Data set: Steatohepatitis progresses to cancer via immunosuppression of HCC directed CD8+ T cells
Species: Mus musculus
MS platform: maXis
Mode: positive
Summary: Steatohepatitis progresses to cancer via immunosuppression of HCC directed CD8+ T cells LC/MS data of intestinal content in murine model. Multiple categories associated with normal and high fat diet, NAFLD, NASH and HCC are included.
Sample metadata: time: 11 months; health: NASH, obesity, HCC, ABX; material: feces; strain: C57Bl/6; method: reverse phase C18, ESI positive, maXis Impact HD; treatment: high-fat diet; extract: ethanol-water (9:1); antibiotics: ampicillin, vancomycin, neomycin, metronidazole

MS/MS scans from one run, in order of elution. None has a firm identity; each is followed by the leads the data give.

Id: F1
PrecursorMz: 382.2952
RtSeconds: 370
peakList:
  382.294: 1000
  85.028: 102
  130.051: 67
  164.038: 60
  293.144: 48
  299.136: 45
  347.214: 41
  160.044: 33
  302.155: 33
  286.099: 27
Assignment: Best ion formula, uncertain: C22H40NO4+.

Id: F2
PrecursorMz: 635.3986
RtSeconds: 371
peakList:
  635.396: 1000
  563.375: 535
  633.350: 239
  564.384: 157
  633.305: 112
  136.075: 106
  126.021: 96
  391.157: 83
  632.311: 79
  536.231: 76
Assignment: Best ion formula, uncertain: C30H60NaO12+. This ion alone may not settle the call.
Peaks:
391.157 C15H28NaO10+
635.396 precursor

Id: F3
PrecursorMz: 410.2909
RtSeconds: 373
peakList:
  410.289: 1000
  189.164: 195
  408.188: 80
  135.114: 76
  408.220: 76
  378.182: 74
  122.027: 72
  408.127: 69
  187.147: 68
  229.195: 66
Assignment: Best ion formula, uncertain: C23H40NO5+. This scan alone may not settle the call.

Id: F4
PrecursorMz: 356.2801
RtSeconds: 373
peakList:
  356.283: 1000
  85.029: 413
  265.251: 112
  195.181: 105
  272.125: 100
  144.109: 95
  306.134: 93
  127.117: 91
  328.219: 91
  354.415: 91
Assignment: Best ion formula, uncertain: C20H38NO4+.

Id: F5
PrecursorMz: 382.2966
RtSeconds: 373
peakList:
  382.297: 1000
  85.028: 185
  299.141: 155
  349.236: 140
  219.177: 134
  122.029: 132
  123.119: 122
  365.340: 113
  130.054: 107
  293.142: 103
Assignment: Best ion formula, uncertain: C22H40NO4+. This scan alone may not settle the call.

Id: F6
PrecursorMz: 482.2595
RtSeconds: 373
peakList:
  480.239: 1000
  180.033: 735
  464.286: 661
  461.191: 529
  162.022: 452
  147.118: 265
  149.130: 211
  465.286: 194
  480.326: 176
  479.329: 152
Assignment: Best ion formula, uncertain: C21H40NO11+. The call may need more than this one scan. Some main peaks are unassigned, so the spectrum may be mixed.

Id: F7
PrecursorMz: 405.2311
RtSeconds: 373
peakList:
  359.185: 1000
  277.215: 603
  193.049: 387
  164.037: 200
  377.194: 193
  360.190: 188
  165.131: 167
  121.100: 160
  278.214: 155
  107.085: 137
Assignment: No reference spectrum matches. No confident formula.

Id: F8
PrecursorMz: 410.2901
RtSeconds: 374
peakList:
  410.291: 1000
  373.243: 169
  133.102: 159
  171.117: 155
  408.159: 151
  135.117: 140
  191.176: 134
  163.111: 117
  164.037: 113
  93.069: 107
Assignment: Best ion formula, uncertain: C23H40NO5+. This scan alone may not settle the call.

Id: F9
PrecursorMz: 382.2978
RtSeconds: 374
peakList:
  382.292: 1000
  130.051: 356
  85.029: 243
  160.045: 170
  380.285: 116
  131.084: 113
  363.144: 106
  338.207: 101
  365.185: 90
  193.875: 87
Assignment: Best ion formula, uncertain: C22H40NO4+. This scan alone may not settle the call.

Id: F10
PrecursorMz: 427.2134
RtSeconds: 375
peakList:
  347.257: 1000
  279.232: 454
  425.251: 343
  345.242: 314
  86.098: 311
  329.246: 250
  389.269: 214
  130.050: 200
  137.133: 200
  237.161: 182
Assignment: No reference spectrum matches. No confident formula. Precursor loses SO3 to 347.257. Small ions: 137.133 C10H17+, 86.098 C5H12N+. Possible markers: 86.098 (leucine or isoleucine immonium).

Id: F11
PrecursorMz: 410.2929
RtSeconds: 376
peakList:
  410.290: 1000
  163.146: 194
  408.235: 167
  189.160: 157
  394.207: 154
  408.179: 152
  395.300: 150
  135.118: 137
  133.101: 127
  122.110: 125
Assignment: Best ion formula, uncertain: C23H40NO5+. This scan alone may not settle the call.

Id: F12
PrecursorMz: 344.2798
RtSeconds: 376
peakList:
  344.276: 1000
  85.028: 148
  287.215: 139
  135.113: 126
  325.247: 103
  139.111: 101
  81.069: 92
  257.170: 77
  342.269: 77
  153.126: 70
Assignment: Best ion formula, uncertain: C19H38NO4+.

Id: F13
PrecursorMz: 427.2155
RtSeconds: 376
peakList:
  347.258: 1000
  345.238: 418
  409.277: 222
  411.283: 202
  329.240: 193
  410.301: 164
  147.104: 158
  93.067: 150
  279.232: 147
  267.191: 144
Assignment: Best ion formula, uncertain: C20H36NaO6S+. This scan alone may not settle the call.

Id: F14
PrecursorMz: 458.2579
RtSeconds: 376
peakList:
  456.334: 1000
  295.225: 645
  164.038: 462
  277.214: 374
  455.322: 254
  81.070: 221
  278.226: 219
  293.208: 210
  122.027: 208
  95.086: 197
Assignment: Best ion formula, uncertain: C23H40NO6S+.

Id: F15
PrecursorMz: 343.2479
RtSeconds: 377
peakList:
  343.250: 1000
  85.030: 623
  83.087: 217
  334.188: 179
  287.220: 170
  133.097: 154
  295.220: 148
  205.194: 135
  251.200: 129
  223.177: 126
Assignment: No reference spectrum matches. No confident formula. Small ions: 85.030 C4H5O2+, 83.087 C6H11+.

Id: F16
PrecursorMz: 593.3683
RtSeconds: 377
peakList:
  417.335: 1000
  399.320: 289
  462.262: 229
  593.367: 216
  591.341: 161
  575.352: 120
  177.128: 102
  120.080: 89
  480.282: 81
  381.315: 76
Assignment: Best ion formula, uncertain: C33H53O9+. This scan alone may not settle the call.
Peaks:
177.128 C12H17O+
381.315 C27H41O+
417.335 C27H45O3+
593.367 precursor

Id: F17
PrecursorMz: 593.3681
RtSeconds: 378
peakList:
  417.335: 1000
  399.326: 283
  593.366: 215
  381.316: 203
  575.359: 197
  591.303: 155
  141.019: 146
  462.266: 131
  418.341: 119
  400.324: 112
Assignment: Best ion formula, uncertain: C33H53O9+. This scan alone may not settle the call.
Peaks:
141.019 C6H5O4+
381.316 C27H41O+
399.326 C27H43O2+
417.335 C27H45O3+
575.359 C33H51O8+ (loss of H2O)
593.366 precursor

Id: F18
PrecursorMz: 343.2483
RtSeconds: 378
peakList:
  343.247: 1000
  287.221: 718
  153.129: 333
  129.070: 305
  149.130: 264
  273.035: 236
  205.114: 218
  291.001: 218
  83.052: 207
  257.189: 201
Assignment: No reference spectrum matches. No confident formula.

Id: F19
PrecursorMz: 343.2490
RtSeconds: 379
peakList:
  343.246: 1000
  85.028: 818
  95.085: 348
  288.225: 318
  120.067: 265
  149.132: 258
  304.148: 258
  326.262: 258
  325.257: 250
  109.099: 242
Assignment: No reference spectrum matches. No confident formula.

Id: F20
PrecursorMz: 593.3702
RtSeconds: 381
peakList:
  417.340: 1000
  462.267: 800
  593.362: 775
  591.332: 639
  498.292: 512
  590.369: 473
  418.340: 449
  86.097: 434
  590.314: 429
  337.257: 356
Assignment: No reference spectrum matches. No confident formula. Precursor loses C6H8O6 to 417.340. Small ions: 86.097 C5H12N+. Possible markers: 86.097 (leucine or isoleucine immonium).

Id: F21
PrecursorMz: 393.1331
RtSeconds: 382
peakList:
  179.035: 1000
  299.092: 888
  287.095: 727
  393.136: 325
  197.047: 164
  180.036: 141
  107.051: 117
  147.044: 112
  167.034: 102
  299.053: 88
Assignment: [M+H]+ of C23H20O6; a weak lead is methylphelligrin A, COc1cc2c(c(O)c1Cc1ccccc1O)C(=O)CC(c1ccc(O)cc1)O2 or something close to it. Class: Diarylheptanoids.
Peaks:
107.051 C7H7O+
147.044 C9H7O2+
167.034 C8H7O4+
179.035 C9H7O4+
287.095 C16H15O5+
299.053 C16H11O6+ (loss of C7H10)
299.092 C17H15O5+ (loss of C6H6O)
393.136 precursor
Ranked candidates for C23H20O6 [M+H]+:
COc1cc(O)c(Cc2ccccc2O)c(O)c1C(=O)C=Cc1ccc(O)cc1 0.17
methylphelligrin A, COc1cc2c(c(O)c1Cc1ccccc1O)C(=O)CC(c1ccc(O)cc1)O2 0.14
Methylphelligrin B, COc1cc(O)c2c(c1Cc1ccccc1O)OC(c1ccc(O)cc1)CC2=O 0.11
COc1cc(O)c(Cc2ccccc2O)c2c1C(=O)CC(c1ccc(O)cc1)O2 (in silico) 0.10
not listed 0.48

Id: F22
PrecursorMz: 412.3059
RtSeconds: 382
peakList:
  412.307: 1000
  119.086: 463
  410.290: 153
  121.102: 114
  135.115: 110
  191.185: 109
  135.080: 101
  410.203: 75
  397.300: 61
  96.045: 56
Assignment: Best ion formula, uncertain: C23H42NO5+.
Peaks:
96.045 C5H6NO+
119.086 C9H11+
121.102 C9H13+
135.080 C9H11O+
412.307 precursor

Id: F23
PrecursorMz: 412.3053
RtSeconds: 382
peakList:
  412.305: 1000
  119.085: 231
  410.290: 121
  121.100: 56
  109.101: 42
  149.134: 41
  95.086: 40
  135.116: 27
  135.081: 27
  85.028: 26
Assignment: Best ion formula, uncertain: C23H42NO5+.
Peaks:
85.028 C4H5O2+
95.086 C7H11+
109.101 C8H13+
119.085 C9H11+
121.100 C9H13+
135.081 C9H11O+
135.116 C10H15+
149.134 C11H17+
412.305 precursor

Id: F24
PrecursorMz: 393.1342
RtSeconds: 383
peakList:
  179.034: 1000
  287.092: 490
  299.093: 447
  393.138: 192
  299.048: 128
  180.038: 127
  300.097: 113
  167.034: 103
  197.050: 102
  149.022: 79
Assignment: [M+H]+ of C23H20O6; a weak lead is methylphelligrin A, COc1cc2c(c(O)c1Cc1ccccc1O)C(=O)CC(c1ccc(O)cc1)O2 or something close to it.
Peaks:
149.022 C8H5O3+
167.034 C8H7O4+
179.034 C9H7O4+
287.092 C16H15O5+
299.093 C17H15O5+ (loss of C6H6O)
393.138 precursor
Ranked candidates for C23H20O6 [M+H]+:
COc1cc(O)c(Cc2ccccc2O)c(O)c1C(=O)C=Cc1ccc(O)cc1 0.17
methylphelligrin A, COc1cc2c(c(O)c1Cc1ccccc1O)C(=O)CC(c1ccc(O)cc1)O2 0.14
Methylphelligrin B, COc1cc(O)c2c(c1Cc1ccccc1O)OC(c1ccc(O)cc1)CC2=O 0.11
COc1cc(O)c(Cc2ccccc2O)c2c1C(=O)CC(c1ccc(O)cc1)O2 (in silico) 0.10
not listed 0.48

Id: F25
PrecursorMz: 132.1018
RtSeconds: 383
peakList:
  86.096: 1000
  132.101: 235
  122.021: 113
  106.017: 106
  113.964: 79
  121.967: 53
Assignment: [M+H]+ of C6H13NO2; a weak lead is Leucine, CC(C)CC(N)C(=O)O or something close to it. Class: Carboxylic acids and derivatives.
Peaks:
86.096 C5H12N+ (loss of CH2O2)
132.101 precursor
Ranked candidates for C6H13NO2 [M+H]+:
Leucine, CC(C)CC(N)C(=O)O 0.60
Isoleucine, CCC(C)C(N)C(=O)O 0.06
not listed 0.34

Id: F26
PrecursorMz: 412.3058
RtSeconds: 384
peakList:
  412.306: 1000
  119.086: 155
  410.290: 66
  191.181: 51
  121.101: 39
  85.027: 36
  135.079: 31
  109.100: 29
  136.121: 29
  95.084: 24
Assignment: Best ion formula, uncertain: C23H42NO5+.
Peaks:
85.027 C4H5O2+
109.100 C8H13+
119.086 C9H11+
121.101 C9H13+
135.079 C9H11O+
191.181 C14H23+
412.306 precursor

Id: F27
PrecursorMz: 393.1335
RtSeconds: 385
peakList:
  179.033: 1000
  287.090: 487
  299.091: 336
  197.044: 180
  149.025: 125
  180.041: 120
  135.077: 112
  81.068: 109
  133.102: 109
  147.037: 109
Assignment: Best ion formula, uncertain: C23H21O6+.
Peaks:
81.068 C6H9+
133.102 C10H13+
149.025 C8H5O3+
179.033 C9H7O4+
197.044 C9H9O5+
287.090 C16H15O5+
299.091 C17H15O5+ (loss of C6H6O)
Ranked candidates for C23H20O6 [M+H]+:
COc1cc(O)c(Cc2ccccc2O)c(O)c1C(=O)C=Cc1ccc(O)cc1 0.15
Methylphelligrin B, COc1cc(O)c2c(c1Cc1ccccc1O)OC(c1ccc(O)cc1)CC2=O 0.03
not listed 0.82

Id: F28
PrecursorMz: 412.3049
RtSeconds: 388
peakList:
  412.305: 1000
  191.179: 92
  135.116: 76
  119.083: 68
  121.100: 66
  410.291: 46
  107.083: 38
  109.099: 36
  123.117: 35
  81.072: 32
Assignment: Best ion formula, uncertain: C23H42NO5+.

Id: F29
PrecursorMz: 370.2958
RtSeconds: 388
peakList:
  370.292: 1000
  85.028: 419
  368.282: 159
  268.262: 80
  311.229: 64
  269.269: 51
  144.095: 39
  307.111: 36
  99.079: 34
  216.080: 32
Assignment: Best ion formula, uncertain: C21H40NO4+.
Peaks:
85.028 C4H5O2+
99.079 C6H11O+
268.262 C17H34NO+
370.292 precursor

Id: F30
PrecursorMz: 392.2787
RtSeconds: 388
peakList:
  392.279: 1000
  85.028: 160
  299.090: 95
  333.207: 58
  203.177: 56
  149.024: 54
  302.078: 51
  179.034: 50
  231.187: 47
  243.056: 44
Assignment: Best ion formula, uncertain: C23H38NO4+. This scan alone may not settle the call.

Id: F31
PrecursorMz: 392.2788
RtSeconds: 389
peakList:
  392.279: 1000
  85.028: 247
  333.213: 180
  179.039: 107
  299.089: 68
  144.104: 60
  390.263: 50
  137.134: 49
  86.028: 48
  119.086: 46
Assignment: Best ion formula, uncertain: C23H38NO4+. This scan alone may not settle the call.

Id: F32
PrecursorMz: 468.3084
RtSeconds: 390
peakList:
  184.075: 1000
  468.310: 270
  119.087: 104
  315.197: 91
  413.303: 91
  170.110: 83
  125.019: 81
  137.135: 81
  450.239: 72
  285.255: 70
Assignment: Best ion formula, uncertain: C22H47NO7P+.
Peaks:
119.087 C9H11+
315.197 C13H32O6P+
413.303 C20H46O6P+ (loss of C2HNO)
468.310 precursor

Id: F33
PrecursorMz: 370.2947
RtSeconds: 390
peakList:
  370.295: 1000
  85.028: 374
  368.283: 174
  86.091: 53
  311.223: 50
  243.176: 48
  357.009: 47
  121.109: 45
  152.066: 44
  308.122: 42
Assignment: Best ion formula, uncertain: C21H40NO4+.

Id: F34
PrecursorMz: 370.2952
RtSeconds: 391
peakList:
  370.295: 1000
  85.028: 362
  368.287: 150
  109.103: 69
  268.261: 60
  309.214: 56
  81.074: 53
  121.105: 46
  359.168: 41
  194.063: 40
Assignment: Best ion formula, uncertain: C21H40NO4+.
